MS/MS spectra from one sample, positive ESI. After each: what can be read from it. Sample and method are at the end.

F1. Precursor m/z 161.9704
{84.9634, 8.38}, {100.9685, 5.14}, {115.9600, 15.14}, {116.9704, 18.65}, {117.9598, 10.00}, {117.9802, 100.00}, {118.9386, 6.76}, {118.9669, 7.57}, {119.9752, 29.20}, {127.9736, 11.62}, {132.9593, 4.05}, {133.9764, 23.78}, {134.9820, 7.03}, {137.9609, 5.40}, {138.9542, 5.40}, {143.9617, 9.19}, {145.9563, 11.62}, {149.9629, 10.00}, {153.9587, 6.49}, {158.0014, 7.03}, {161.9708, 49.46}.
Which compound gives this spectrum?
Likely inorganic or metal-containing ion. Estimated probability 0.80. It comes off at 14.7 min.

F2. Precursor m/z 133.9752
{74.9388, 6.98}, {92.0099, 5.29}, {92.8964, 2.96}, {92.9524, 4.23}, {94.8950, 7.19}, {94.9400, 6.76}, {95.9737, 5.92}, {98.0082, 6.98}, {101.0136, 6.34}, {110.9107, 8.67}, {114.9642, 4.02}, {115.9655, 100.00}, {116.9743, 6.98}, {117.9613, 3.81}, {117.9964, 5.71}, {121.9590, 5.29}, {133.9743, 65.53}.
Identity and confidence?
Likely inorganic or metal-containing ion. This scan alone may not settle the call. Estimated probability 0.77. It comes off at 14.7 min.

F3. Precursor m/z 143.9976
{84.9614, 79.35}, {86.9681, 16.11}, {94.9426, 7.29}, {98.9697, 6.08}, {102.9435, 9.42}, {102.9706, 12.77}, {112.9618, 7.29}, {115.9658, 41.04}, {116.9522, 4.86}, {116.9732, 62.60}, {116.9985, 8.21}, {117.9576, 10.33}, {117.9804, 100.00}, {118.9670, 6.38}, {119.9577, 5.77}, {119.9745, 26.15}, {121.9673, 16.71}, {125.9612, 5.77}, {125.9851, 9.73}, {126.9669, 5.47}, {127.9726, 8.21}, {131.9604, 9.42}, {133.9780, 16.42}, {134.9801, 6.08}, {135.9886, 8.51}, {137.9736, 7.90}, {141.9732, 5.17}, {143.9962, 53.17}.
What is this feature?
Likely inorganic or metal-containing ion. Estimated probability 0.80. It comes off at 14.7 min.

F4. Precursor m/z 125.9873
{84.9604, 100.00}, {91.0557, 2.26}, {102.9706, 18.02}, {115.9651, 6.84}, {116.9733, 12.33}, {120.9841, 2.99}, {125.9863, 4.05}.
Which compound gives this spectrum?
Likely inorganic or metal-containing ion. Estimated probability 0.80. It comes off at 14.7 min.

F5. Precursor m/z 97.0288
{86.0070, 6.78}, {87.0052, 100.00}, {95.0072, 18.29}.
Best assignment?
Best ion formula, uncertain: C5H5O2+. This scan alone may not settle the call. Some main peaks are unassigned, so the spectrum may be mixed. It comes off at 14.8 min.

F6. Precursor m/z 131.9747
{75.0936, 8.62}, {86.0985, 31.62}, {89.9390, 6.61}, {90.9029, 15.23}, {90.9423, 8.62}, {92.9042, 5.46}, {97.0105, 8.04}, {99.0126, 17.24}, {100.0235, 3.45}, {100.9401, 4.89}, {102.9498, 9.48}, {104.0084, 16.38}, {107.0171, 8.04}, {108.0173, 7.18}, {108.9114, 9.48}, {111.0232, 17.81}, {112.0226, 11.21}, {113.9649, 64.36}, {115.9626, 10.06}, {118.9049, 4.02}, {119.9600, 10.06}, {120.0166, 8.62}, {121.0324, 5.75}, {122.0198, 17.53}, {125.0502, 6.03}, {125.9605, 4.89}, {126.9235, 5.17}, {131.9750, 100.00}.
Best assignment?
Likely iron adduct ion: FeC2H6NO2+. This scan alone may not settle the call. Estimated probability 0.92. It comes off at 14.8 min.

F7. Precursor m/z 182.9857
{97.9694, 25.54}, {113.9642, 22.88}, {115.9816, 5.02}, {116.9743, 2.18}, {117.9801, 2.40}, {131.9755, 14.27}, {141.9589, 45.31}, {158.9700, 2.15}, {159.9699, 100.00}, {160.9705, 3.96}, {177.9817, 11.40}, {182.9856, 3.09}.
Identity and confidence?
Likely inorganic or metal-containing ion. Estimated probability 0.80. It comes off at 14.8 min.

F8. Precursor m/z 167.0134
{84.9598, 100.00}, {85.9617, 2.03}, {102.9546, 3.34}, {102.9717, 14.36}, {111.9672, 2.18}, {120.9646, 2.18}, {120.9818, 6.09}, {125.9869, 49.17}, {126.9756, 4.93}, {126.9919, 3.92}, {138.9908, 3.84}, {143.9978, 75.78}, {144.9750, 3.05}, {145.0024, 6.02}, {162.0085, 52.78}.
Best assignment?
Likely inorganic or metal-containing ion. Estimated probability 0.80. It comes off at 14.8 min.

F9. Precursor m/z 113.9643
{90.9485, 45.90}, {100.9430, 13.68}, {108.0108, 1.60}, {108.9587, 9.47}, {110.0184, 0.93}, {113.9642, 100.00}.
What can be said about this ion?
Likely iron adduct ion: FeC2H4NO+. Estimated probability 0.96. It comes off at 14.9 min.

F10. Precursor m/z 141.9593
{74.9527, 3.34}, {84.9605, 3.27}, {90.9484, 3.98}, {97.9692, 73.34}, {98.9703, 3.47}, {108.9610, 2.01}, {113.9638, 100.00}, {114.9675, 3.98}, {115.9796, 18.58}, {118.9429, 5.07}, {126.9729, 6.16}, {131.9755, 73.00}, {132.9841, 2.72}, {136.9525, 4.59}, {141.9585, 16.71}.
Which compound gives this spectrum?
Likely inorganic or metal-containing ion. Estimated probability 0.80. It comes off at 14.9 min.

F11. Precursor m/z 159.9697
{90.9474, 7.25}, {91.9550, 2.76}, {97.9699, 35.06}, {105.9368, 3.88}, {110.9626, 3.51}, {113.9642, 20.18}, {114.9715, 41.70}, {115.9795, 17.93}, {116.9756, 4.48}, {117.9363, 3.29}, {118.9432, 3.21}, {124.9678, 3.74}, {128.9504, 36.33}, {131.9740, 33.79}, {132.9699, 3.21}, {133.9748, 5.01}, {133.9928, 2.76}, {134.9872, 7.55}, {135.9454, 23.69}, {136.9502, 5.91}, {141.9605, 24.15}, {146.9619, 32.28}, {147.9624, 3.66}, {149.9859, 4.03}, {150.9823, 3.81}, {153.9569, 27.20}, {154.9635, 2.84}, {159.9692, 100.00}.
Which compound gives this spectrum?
Likely inorganic or metal-containing ion. Estimated probability 0.80. It comes off at 14.9 min.

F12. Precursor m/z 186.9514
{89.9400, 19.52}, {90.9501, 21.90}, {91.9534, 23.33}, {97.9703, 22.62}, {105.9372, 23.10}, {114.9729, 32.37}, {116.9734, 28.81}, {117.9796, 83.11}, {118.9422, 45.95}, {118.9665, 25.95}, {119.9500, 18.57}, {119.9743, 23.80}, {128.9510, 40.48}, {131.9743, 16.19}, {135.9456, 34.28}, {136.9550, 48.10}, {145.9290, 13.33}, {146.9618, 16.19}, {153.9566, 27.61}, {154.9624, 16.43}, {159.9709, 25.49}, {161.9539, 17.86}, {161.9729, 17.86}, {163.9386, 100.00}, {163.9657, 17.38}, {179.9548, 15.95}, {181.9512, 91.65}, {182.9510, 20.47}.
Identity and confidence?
Likely inorganic or metal-containing ion. This scan alone may not settle the call. Estimated probability 0.77. It comes off at 15.0 min.

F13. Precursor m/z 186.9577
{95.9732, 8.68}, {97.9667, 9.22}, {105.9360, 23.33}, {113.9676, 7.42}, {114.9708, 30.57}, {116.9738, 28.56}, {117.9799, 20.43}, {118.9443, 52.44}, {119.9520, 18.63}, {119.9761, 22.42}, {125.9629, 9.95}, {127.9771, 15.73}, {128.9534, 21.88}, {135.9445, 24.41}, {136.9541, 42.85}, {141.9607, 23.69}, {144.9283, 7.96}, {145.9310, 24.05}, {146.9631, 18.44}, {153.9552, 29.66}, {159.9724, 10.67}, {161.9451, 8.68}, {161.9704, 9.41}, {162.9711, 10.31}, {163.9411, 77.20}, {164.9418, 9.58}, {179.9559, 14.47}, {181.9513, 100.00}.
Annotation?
Likely inorganic or metal-containing ion. Estimated probability 0.80. It comes off at 15.0 min.

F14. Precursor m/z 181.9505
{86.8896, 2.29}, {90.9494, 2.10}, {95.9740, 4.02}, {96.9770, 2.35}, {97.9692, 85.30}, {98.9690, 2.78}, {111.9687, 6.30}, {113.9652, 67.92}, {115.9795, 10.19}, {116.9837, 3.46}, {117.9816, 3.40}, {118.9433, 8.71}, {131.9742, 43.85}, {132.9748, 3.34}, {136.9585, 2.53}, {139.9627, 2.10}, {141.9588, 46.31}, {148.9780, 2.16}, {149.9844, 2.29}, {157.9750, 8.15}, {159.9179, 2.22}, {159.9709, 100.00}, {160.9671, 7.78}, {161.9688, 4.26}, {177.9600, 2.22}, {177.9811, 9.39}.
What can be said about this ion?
Likely inorganic or metal-containing ion. Estimated probability 0.80. It comes off at 15.0 min.

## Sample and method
Organism or sample type: Mus musculus
Instrument: Bruker impact HD (Q-TOF)
Preparation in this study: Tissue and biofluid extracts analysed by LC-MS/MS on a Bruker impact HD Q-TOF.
This injection: material: serum; treatment: poly(I:C) (maternal immune stimulation); time: embryonic day 17.5
Title: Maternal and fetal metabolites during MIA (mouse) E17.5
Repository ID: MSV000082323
